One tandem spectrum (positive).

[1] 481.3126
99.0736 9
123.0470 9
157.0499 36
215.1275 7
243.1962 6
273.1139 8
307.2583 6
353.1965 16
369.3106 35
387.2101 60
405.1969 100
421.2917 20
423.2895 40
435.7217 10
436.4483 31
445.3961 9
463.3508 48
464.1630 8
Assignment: Losses from the precursor: C2H4O2 to 421.2917. By mass alone: 157.0499 C7H9O4+. Eluted at 286 s.

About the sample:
Organism: Homo sapiens
Acquired on: LTQ Orbitrap Velos
Treatment: mock infection (no virus)
Time: 36 h
Method: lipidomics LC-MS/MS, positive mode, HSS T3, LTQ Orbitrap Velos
Material: primary lung fibroblasts
Study: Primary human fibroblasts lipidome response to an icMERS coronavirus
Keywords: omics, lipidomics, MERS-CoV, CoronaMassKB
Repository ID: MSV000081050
